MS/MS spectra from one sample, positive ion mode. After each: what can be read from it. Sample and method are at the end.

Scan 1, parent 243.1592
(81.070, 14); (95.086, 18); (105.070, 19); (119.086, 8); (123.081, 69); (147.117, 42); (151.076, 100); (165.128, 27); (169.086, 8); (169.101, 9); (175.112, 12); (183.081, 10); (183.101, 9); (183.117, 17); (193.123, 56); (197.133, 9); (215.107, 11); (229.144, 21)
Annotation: Ion formula C13H23O4+; adduct and structure open. This ion alone may not settle the call. (p = 0.98). Retention 496 s.
Fragment ions: m/z 81.070 C6H9+ loss of C7H14O4 | m/z 95.086 C7H11+ loss of C6H12O4 | m/z 105.070 C8H9+ loss of C5H14O4 | m/z 119.086 C9H11+ loss of C4H12O4 | m/z 123.081 C8H11O+ loss of C5H12O3 | m/z 147.117 C11H15+ loss of C2H8O4 | m/z 165.128 C11H17O+ loss of C2H6O3 | m/z 169.086 C9H13O3+ loss of C4H10O | m/z 175.112 C12H15O+ loss of CH8O3 | m/z 183.101 C10H15O3+ loss of C3H8O | m/z 193.123 C12H17O2+ loss of CH6O2 | m/z 229.144 C12H21O4+ loss of CH2

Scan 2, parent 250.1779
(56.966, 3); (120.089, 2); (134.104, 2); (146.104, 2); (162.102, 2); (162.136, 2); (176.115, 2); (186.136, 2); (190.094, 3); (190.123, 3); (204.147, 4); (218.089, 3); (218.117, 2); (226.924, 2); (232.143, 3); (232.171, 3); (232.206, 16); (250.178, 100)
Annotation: Ion formula C13H25NNaO2+; adduct and structure open. This ion alone may not settle the call. Retention 491 s.

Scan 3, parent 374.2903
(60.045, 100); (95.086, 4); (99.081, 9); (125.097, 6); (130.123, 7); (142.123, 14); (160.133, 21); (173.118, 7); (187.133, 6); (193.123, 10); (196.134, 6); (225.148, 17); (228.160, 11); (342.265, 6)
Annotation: Ion C20H40NO5+, likely [M+H]+ of C20H39NO5; structure open. (p = 0.75). Retention 497 s.
Fragment ions: m/z 60.045 C2H6NO+ | m/z 95.086 C7H11+ | m/z 99.081 C6H11O+ | m/z 125.097 C8H13O+ | m/z 130.123 C7H16NO+ | m/z 142.123 C8H16NO+ | m/z 160.133 C8H18NO2+ | m/z 173.118 C9H17O3+ | m/z 187.133 C10H19O3+ loss of C10H21NO2 | m/z 193.123 C12H17O2+ loss of C8H23NO3 | m/z 196.134 C11H18NO2+ loss of C9H22O3 | m/z 228.160 C12H22NO3+ loss of C8H18O2 | m/z 342.265 C19H36NO4+ loss of CH4O

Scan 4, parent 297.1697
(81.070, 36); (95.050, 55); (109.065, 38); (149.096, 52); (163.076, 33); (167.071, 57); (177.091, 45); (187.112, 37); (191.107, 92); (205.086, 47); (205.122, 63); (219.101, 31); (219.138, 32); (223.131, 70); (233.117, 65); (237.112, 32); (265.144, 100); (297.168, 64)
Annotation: Ion C16H25O5+, likely [M+H]+ of C16H24O5; structure open. (p = 0.88). Retention 495 s.
Fragment ions: m/z 81.070 C6H9+ | m/z 95.050 C6H7O+ | m/z 109.065 C7H9O+ loss of C9H16O4 | m/z 149.096 C10H13O+ loss of C6H12O4 | m/z 163.076 C10H11O2+ loss of C6H14O3 | m/z 167.071 C9H11O3+ loss of C7H14O2 | m/z 177.091 C11H13O2+ loss of C5H12O3 | m/z 187.112 C13H15O+ loss of C3H10O4 | m/z 191.107 C12H15O2+ loss of C4H10O3 | m/z 205.122 C13H17O2+ loss of C3H8O3 | m/z 219.101 C13H15O3+ loss of C3H10O2 | m/z 233.117 C14H17O3+ loss of C2H8O2 | m/z 265.144 C15H21O4+ loss of CH4O | m/z 297.168 precursor

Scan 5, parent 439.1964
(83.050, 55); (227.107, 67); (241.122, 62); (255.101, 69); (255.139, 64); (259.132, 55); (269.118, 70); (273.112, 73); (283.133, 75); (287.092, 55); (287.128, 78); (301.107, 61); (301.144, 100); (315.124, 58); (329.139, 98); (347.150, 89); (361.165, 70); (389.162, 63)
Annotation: Ion C22H31O9+, likely [M+H]+ of C22H30O9; structure open. (p = 0.74). Retention 462 s.
Fragment ions: m/z 83.050 C5H7O+ | m/z 227.107 C15H15O2+ | m/z 241.122 C16H17O2+ loss of C6H14O7 | m/z 255.139 C17H19O2+ loss of C5H12O7 | m/z 273.112 C16H17O4+ loss of C6H14O5 | m/z 287.128 C17H19O4+ loss of C5H12O5 | m/z 301.144 C18H21O4+ loss of C4H10O5 | m/z 329.139 C19H21O5+ loss of C3H10O4 | m/z 347.150 C19H23O6+ loss of C3H8O3 | m/z 361.165 C20H25O6+ loss of C2H6O3 | m/z 389.162 C21H25O7+ loss of CH6O2

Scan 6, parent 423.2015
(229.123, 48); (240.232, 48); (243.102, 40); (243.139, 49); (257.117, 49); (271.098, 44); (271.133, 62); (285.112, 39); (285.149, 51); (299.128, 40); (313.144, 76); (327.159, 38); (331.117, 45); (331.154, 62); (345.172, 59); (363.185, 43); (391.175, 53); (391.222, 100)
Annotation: Ion C22H31O8+, likely [M+H]+ of C22H30O8; structure open. (p = 0.89). Retention 504 s.
Fragment ions: m/z 229.123 C15H17O2+ loss of C7H14O6 | m/z 243.102 C15H15O3+ loss of C7H16O5 | m/z 243.139 C16H19O2+ loss of C6H12O6 | m/z 257.117 C16H17O3+ loss of C6H14O5 | m/z 271.133 C17H19O3+ loss of C5H12O5 | m/z 285.149 C18H21O3+ loss of C4H10O5 | m/z 313.144 C19H21O4+ loss of C3H10O4 | m/z 331.154 C19H23O5+ loss of C3H8O3 | m/z 345.172 C20H25O5+ loss of C2H6O3

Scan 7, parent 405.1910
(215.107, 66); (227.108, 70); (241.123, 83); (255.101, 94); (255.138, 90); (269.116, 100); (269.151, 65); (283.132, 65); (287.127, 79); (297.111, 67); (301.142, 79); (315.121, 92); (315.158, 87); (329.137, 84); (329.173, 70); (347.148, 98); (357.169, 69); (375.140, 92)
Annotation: Ion formula C22H29O7+; adduct and structure open. This ion alone may not settle the call. Retention 482 s.

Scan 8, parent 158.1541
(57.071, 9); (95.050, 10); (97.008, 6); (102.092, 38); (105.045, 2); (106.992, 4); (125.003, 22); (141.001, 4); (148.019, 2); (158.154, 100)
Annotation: Ion C9H20NO+, likely [M+H]+ of C9H19NO; structure open. Retention 493 s.

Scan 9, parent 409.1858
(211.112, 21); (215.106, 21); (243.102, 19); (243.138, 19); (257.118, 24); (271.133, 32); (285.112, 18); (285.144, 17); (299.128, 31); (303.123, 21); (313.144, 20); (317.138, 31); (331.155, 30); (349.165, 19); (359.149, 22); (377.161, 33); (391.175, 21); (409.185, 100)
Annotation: Ion C21H29O8+, likely [M+H]+ of C21H28O8; structure open. (p = 0.89). Retention 475 s.
Fragment ions: m/z 211.112 C15H15O+ loss of C6H14O7 | m/z 243.102 C15H15O3+ loss of C6H14O5 | m/z 243.138 C16H19O2+ loss of C5H10O6 | m/z 257.118 C16H17O3+ loss of C5H12O5 | m/z 271.133 C17H19O3+ loss of C4H10O5 | m/z 299.128 C18H19O4+ loss of C3H10O4 | m/z 303.123 C17H19O5+ loss of C4H10O3 | m/z 313.144 C19H21O4+ loss of C2H8O4 | m/z 317.138 C18H21O5+ loss of C3H8O3 | m/z 331.155 C19H23O5+ loss of C2H6O3 | m/z 349.165 C19H25O6+ loss of C2H4O2 | m/z 359.149 C20H23O6+ loss of CH6O2 | m/z 377.161 C20H25O7+ loss of CH4O | m/z 409.185 precursor

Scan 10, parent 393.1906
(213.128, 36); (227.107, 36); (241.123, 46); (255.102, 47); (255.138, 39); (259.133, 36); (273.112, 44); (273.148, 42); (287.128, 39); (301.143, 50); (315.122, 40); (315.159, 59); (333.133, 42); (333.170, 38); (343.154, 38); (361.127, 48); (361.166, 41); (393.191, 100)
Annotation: Ion C21H29O7+, likely [M+H]+ of C21H28O7; structure open. (p = 0.87). Retention 462 s.
Fragment ions: m/z 213.128 C15H17O+ loss of C6H12O6 | m/z 227.107 C15H15O2+ loss of C6H14O5 | m/z 241.123 C16H17O2+ loss of C5H12O5 | m/z 255.138 C17H19O2+ loss of C4H10O5 | m/z 287.128 C17H19O4+ loss of C4H10O3 | m/z 315.159 C19H23O4+ loss of C2H6O3 | m/z 333.170 C19H25O5+ loss of C2H4O2 | m/z 361.166 C20H25O6+ loss of CH4O | m/z 393.191 precursor

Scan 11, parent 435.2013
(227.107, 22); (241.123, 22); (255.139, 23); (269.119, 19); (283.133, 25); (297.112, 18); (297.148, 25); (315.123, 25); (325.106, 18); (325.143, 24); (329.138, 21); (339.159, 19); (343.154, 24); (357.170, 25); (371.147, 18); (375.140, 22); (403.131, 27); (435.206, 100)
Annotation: Ion C23H31O8+, likely [M+H]+ of C23H30O8; structure open. Retention 462 s.

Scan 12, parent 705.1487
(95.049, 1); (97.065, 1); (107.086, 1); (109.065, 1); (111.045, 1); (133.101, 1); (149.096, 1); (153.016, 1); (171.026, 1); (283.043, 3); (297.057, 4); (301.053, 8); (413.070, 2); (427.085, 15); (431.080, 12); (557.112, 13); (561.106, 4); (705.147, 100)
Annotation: Ion formula probably C26H34NaO21+. (p = 0.66). Retention 460 s.
Fragment ions: m/z 95.049 C6H7O+ | m/z 97.065 C6H9O+ | m/z 107.086 C8H11+ | m/z 109.065 C7H9O+ | m/z 111.045 C6H7O2+ | m/z 133.101 C10H13+ | m/z 149.096 C10H13O+ | m/z 153.016 C5H6NaO4+ | m/z 171.026 C5H8NaO5+ | m/z 283.043 C10H12NaO8+ | m/z 301.053 C10H14NaO9+ | m/z 413.070 C15H18NaO12+ | m/z 431.080 C15H20NaO13+ | m/z 557.112 C21H26NaO16+ loss of C5H8O5 | m/z 561.106 C20H26NaO17+ loss of C6H8O4 | m/z 705.147 precursor

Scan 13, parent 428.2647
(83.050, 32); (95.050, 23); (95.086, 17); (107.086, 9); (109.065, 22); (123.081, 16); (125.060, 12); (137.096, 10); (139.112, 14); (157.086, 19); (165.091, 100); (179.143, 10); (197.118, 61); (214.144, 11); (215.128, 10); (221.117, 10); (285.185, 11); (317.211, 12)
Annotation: Ion C22H38NO7+, likely [M+H]+ of C22H37NO7; structure open. (p = 0.89). Retention 500 s.
Fragment ions: m/z 83.050 C5H7O+ | m/z 95.050 C6H7O+ | m/z 95.086 C7H11+ | m/z 107.086 C8H11+ | m/z 109.065 C7H9O+ | m/z 123.081 C8H11O+ | m/z 125.060 C7H9O2+ | m/z 137.096 C9H13O+ | m/z 139.112 C9H15O+ | m/z 157.086 C8H13O3+ | m/z 165.091 C10H13O2+ | m/z 179.143 C12H19O+ | m/z 197.118 C11H17O3+ | m/z 214.144 C11H20NO3+ | m/z 215.128 C11H19O4+ | m/z 221.117 C13H17O3+ | m/z 285.185 C19H25O2+ loss of C3H13NO5

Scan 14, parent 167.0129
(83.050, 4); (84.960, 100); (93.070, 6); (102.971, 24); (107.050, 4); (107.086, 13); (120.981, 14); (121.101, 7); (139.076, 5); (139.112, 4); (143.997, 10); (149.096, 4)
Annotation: Likely inorganic or metal-containing ion. (p = 0.80). Retention 489 s.

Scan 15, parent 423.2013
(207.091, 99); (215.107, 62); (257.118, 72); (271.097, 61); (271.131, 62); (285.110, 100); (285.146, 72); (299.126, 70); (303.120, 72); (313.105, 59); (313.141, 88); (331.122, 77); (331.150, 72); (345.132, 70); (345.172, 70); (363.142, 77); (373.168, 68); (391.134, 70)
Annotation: Ion formula C22H31O8+; adduct and structure open. This ion alone may not settle the call. Retention 458 s.

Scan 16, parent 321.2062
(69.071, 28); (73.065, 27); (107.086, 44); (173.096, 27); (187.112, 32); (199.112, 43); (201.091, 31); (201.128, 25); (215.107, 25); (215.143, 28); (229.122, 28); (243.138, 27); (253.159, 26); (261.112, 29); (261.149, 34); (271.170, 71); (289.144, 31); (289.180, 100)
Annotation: Ion C19H29O4+, likely [M+H]+ of C19H28O4; structure open. (p = 0.85). Retention 500 s.
Fragment ions: m/z 69.071 C5H9+ | m/z 73.065 C4H9O+ | m/z 107.086 C8H11+ | m/z 173.096 C12H13O+ loss of C7H16O3 | m/z 187.112 C13H15O+ loss of C6H14O3 | m/z 201.128 C14H17O+ loss of C5H12O3 | m/z 215.143 C15H19O+ loss of C4H10O3 | m/z 243.138 C16H19O2+ loss of C3H10O2 | m/z 253.159 C18H21O+ loss of CH8O3 | m/z 261.149 C16H21O3+ loss of C3H8O | m/z 271.170 C18H23O2+ loss of CH6O2 | m/z 289.180 C18H25O3+ loss of CH4O

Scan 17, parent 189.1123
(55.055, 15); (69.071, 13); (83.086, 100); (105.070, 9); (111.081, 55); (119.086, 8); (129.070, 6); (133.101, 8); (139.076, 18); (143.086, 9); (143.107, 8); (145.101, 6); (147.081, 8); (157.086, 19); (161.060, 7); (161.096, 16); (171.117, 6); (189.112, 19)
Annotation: Tentatively Azelaic acid, O=C(O)CCCCCCCC(=O)O or a related isomer (C9H16O4, [M+H]+). (p = 0.54). Retention 488 s.
Candidates for C9H16O4 [M+H]+, with the chance of each: Suberic acid monomethyl ester, COC(=O)CCCCCCC(=O)O, p=8% | Azelaic acid, O=C(O)CCCCCCCC(=O)O, p=4% | other, p=88%
Fragment ions: m/z 55.055 C4H7+ loss of C5H10O4 | m/z 69.071 C5H9+ loss of C4H8O4 | m/z 83.086 C6H11+ loss of C3H6O4 | m/z 105.070 C8H9+ loss of CH8O4 | m/z 111.081 C7H11O+ loss of C2H6O3 | m/z 139.076 C8H11O2+ loss of CH6O2 | m/z 143.107 C8H15O2+ loss of CH2O2 | m/z 157.086 C8H13O3+ loss of CH4O | m/z 189.112 precursor

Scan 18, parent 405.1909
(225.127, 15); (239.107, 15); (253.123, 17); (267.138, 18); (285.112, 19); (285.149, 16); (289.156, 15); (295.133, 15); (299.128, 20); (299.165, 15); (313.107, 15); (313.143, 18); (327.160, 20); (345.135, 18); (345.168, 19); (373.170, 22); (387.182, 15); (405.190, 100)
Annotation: Ion C22H29O7+, likely [M+H]+ of C22H28O7; structure open. (p = 0.84). Retention 456 s.
Fragment ions: m/z 225.127 C16H17O+ loss of C6H12O6 | m/z 239.107 C16H15O2+ loss of C6H14O5 | m/z 253.123 C17H17O2+ loss of C5H12O5 | m/z 267.138 C18H19O2+ loss of C4H10O5 | m/z 285.149 C18H21O3+ loss of C4H8O4 | m/z 299.128 C18H19O4+ loss of C4H10O3 | m/z 299.165 C19H23O3+ loss of C3H6O4 | m/z 327.160 C20H23O4+ loss of C2H6O3 | m/z 345.135 C19H21O6+ loss of C3H8O | m/z 387.182 C22H27O6+ loss of H2O | m/z 405.190 precursor

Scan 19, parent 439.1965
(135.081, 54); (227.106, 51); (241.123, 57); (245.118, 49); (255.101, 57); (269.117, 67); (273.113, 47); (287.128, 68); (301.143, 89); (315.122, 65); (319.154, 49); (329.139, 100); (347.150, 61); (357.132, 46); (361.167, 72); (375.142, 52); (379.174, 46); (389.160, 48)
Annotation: Ion C22H31O9+, likely [M+H]+ of C22H30O9; structure open. (p = 0.74). Retention 491 s.
Fragment ions: m/z 135.081 C9H11O+ | m/z 241.123 C16H17O2+ loss of C6H14O7 | m/z 245.118 C15H17O3+ loss of C7H14O6 | m/z 273.113 C16H17O4+ loss of C6H14O5 | m/z 287.128 C17H19O4+ loss of C5H12O5 | m/z 301.143 C18H21O4+ loss of C4H10O5 | m/z 319.154 C18H23O5+ loss of C4H8O4 | m/z 329.139 C19H21O5+ loss of C3H10O4 | m/z 347.150 C19H23O6+ loss of C3H8O3 | m/z 389.160 C21H25O7+ loss of CH6O2

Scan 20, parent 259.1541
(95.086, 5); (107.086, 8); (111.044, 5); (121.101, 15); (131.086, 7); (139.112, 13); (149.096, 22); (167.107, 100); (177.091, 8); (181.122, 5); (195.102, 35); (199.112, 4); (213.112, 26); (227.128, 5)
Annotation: Tentatively dimethyl 4-oxoundecanedioate, COC(=O)CCCCCCC(=O)CCC(=O)OC or a related isomer (C13H22O5, [M+H]+). (p = 0.51). Retention 481 s.
Candidates for C13H22O5 [M+H]+, with the chance of each: dimethyl 4-oxoundecanedioate, COC(=O)CCCCCCC(=O)CCC(=O)OC, p=14% | other, p=86%
Fragment ions: m/z 95.086 C7H11+ loss of C6H12O5 | m/z 107.086 C8H11+ loss of C5H12O5 | m/z 111.044 C6H7O2+ loss of C7H16O3 | m/z 121.101 C9H13+ loss of C4H10O5 | m/z 131.086 C10H11+ loss of C3H12O5 | m/z 139.112 C9H15O+ loss of C4H8O4 | m/z 149.096 C10H13O+ loss of C3H10O4 | m/z 167.107 C10H15O2+ loss of C3H8O3 | m/z 177.091 C11H13O2+ loss of C2H10O3 | m/z 181.122 C11H17O2+ loss of C2H6O3 | m/z 195.102 C11H15O3+ loss of C2H8O2 | m/z 213.112 C11H17O4+ loss of C2H6O | m/z 227.128 C12H19O4+ loss of CH4O

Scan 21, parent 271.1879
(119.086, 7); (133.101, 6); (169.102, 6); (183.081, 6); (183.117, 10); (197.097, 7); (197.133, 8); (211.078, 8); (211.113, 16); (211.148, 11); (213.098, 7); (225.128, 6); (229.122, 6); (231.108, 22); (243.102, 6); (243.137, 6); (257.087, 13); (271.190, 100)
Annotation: Ion formula C13H28NaO4+; adduct and structure open. This ion alone may not settle the call. Retention 480 s.

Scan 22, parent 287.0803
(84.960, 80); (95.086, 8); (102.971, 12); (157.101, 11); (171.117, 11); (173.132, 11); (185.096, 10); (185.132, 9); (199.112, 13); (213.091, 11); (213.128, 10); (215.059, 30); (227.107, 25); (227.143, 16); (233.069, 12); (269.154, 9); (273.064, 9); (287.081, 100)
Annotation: Fragments with one fitting formula: 95.086 C7H11+. Retention 483 s.

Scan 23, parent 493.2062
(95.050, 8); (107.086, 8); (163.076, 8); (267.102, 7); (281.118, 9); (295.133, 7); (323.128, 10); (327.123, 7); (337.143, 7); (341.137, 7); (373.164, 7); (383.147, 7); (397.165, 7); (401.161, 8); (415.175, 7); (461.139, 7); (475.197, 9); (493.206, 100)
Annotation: Ion formula probably C25H33O10+. (p = 0.60). Retention 463 s.
Fragment ions: m/z 95.050 C6H7O+ | m/z 107.086 C8H11+ | m/z 163.076 C10H11O2+ | m/z 267.102 C17H15O3+ | m/z 281.118 C18H17O3+ | m/z 295.133 C19H19O3+ loss of C6H14O7 | m/z 327.123 C19H19O5+ loss of C6H14O5 | m/z 397.165 C23H25O6+ loss of C2H8O4 | m/z 401.161 C22H25O7+ loss of C3H8O3 | m/z 475.197 C25H31O9+ loss of H2O | m/z 493.206 precursor

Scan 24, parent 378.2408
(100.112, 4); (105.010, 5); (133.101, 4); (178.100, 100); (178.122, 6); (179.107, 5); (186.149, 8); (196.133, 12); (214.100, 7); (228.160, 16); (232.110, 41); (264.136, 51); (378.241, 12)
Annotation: Formula candidates: C18H37NO5P+ (86% of fragment height); C19H37ClNO4+ (86% of fragment height). If right, neutral C18H36NO5P, [M+H]+. If C18H37NO5P+: main product ions: 264.136 C11H23NO4P+, 232.110 C10H19NO3P+, 196.133 C11H18NO2+, 186.149 C10H20NO2+, 179.107 C11H15O2+, 133.101 C10H13+, 100.112 C6H14N+. Retention 495 s.

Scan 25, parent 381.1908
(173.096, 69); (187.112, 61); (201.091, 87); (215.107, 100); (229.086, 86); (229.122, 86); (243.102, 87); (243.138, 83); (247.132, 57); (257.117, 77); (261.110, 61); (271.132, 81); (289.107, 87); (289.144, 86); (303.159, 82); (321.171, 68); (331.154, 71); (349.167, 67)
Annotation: Ion C20H29O7+, likely [M+H]+ of C20H28O7; structure open. (p = 0.77). Retention 492 s.
Fragment ions: m/z 173.096 C12H13O+ | m/z 187.112 C13H15O+ loss of C7H14O6 | m/z 201.091 C13H13O2+ loss of C7H16O5 | m/z 215.107 C14H15O2+ loss of C6H14O5 | m/z 229.122 C15H17O2+ loss of C5H12O5 | m/z 243.138 C16H19O2+ loss of C4H10O5 | m/z 289.144 C17H21O4+ loss of C3H8O3 | m/z 321.171 C18H25O5+ loss of C2H4O2 | m/z 331.154 C19H23O5+ loss of CH6O2

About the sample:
Source given for the study: dissolved organic matter
Instrument: Q Exactive Plus
Preparation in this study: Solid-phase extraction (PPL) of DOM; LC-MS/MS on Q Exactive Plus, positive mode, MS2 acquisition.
Material: dissolved organic matter, PPL extract
Project: NIOZ data for DOM interlaboratory study
Accession: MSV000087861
